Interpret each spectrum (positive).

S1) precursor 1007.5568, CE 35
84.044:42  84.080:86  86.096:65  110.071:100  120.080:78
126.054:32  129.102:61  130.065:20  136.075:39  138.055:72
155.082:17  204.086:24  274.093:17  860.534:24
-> By mass alone: 138.055 C7H8NO2+, 136.075 C8H10NO+, 130.065 C9H8N+, 129.102 C6H13N2O+, 126.054 C6H8NO2+, 120.080 C8H10N+, 110.071 C5H8N3+, 86.096 C5H12N+, 84.080 C5H10N+, 84.044 C4H6NO+. Eluted at 7.7 min.

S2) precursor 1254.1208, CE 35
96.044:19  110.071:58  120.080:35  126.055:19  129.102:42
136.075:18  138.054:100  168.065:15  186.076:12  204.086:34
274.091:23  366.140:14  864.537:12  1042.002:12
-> By mass alone: 168.065 C8H10NO3+, 138.054 C7H8NO2+, 136.075 C8H10NO+, 129.102 C6H13N2O+, 126.055 C6H8NO2+, 120.080 C8H10N+, 110.071 C5H8N3+, 96.044 C5H6NO+. Eluted at 7.8 min.

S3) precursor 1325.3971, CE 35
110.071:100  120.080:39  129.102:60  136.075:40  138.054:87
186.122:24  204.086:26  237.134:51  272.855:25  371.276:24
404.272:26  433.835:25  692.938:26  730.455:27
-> By mass alone: 138.054 C7H8NO2+, 136.075 C8H10NO+, 129.102 C6H13N2O+, 120.080 C8H10N+, 110.071 C5H8N3+. Eluted at 7.7 min.

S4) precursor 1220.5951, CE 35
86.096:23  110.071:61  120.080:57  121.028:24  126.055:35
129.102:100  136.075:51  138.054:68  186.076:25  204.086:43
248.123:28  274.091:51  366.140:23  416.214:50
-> By mass alone: 138.054 C7H8NO2+, 136.075 C8H10NO+, 129.102 C6H13N2O+, 126.055 C6H8NO2+, 120.080 C8H10N+, 110.071 C5H8N3+, 86.096 C5H12N+. Eluted at 7.7 min.

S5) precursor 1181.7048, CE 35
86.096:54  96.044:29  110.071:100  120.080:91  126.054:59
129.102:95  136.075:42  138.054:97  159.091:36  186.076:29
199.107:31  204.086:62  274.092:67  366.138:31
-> By mass alone: 159.091 C10H11N2+, 138.054 C7H8NO2+, 136.075 C8H10NO+, 129.102 C6H13N2O+, 126.054 C6H8NO2+, 120.080 C8H10N+, 110.071 C5H8N3+, 96.044 C5H6NO+, 86.096 C5H12N+. Eluted at 7.7 min.

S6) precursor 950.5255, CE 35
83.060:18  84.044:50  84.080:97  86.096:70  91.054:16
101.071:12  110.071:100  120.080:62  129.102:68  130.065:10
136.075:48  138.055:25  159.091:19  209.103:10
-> By mass alone: 159.091 C10H11N2+, 138.055 C7H8NO2+, 136.075 C8H10NO+, 130.065 C9H8N+, 129.102 C6H13N2O+, 120.080 C8H10N+, 110.071 C5H8N3+, 101.071 C4H9N2O+, 91.054 C7H7+, 86.096 C5H12N+, 84.080 C5H10N+, 84.044 C4H6NO+, 83.060 C4H7N2+. Eluted at 7.7 min.

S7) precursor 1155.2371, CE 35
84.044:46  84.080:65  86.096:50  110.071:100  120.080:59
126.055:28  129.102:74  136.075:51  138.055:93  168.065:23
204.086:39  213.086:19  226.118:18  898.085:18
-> By mass alone: 168.065 C8H10NO3+, 138.055 C7H8NO2+, 136.075 C8H10NO+, 129.102 C6H13N2O+, 126.055 C6H8NO2+, 120.080 C8H10N+, 110.071 C5H8N3+, 86.096 C5H12N+, 84.080 C5H10N+, 84.044 C4H6NO+. Eluted at 7.7 min.

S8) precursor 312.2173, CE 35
60.081:11(C3H10N+)  67.054:5(C5H7+)  74.104:2  75.026:2  78.872:2
79.028:2  81.070:5(C6H9+)  84.959:3  85.028:100(C4H5O2+)  109.101:9(C8H13+)
133.101:3  149.096:2  274.276:3  312.217:7(C17H30NO4+ precursor)
-> Ion formula C17H30NO4+; adduct and structure open. Eluted at 7.7 min.

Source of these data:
Sample origin: Homo sapiens
MS platform: Thermo Orbitrap Fusion Lumos Tribrid
Sample metadata: material: bone marrow serum; method: reversed-phase positive; treatment: CD19 CAR T cell therapy; time: day 28 after CAR T infusion; clinical group: leukemia, short-term responder to CD19 CAR T therapy; sample source: Bone marrow serum
Study: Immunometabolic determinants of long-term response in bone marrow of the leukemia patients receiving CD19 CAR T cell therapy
